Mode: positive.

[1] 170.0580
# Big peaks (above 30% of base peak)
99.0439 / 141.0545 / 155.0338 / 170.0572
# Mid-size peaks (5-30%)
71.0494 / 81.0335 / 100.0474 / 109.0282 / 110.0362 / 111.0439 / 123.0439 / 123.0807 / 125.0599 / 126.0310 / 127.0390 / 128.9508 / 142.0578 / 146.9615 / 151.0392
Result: Fragments with one fitting formula: 155.0338 C7H7O4+, 141.0545 C7H9O3+, 127.0390 C6H7O3+, 125.0599 C7H9O2+, 123.0439 C7H7O2+, 111.0439 C6H7O2+, 109.0282 C6H5O2+, 99.0439 C5H7O2+, 81.0335 C5H5O+, 71.0494 C4H7O+. Retention 2.0 min.

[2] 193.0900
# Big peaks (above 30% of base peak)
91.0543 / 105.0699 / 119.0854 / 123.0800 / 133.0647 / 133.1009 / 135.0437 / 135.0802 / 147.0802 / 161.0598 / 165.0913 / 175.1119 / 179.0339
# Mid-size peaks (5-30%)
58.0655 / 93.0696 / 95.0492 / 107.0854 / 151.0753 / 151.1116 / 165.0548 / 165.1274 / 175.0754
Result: Fragments with one fitting formula: 119.0854 C9H11+. Retention 2.1 min.

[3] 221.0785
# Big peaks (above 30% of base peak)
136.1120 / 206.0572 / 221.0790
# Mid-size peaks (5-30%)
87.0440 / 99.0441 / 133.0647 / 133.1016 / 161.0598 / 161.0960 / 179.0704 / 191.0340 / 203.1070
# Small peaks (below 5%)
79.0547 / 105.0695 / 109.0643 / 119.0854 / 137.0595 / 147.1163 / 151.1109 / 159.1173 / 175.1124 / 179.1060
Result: Best ion formula, uncertain: C10H14NaO4+. Another ion of the same compound would help confirm this. Retention 2.1 min.

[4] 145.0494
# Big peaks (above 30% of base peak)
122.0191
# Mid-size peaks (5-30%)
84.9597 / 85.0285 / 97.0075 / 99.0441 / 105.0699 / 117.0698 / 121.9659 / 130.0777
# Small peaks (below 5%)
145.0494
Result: Ion formula C6H9O4+; adduct and structure open. Some main peaks are unassigned, so the spectrum may be mixed. Retention 2.1 min.

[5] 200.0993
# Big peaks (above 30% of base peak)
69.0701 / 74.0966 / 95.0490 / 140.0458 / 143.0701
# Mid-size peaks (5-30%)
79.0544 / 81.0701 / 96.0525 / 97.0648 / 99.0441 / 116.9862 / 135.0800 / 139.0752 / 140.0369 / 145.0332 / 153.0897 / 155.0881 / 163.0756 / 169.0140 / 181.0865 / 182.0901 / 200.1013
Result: Best ion formula, uncertain: C10H15O4+. The selected precursor is its M+1 isotope peak. (p = 0.70). Retention 2.1 min.

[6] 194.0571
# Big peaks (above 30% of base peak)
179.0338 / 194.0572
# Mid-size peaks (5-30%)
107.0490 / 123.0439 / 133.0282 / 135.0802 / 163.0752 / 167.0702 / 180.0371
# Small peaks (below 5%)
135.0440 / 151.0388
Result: Likely calcium adduct ion: CaC4H14N2O4+. (p = 0.63). Retention 2.2 min.

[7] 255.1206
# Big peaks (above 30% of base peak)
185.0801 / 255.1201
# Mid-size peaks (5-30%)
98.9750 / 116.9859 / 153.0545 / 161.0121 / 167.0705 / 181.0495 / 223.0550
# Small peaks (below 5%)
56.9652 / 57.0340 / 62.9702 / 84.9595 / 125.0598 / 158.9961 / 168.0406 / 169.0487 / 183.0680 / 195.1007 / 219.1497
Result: Neutral losses: C2H4O2 to 195.1007. Fragments with one fitting formula: 168.0406 C6H6N3O3+. Retention 2.2 min.

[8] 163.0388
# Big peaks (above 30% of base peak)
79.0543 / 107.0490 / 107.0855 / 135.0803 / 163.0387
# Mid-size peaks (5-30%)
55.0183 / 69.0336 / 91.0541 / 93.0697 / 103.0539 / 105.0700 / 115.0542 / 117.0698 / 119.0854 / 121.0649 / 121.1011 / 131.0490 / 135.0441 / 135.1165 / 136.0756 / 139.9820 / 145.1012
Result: Ion formula C9H7O3+; adduct and structure open. Retention 2.2 min.

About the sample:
Species: Homo sapiens
Acquired on: Q Exactive
Run details: material: stool; extract: ethanol-water (9:1); treatment: sleep restriction/sleep loss; time: visit 2; method: C18 reverse phase, positive mode, Q Exactive
Data set: ONR Primary - Stool
Tags: metabolomics, GNPS, Humans, Sleep
MassIVE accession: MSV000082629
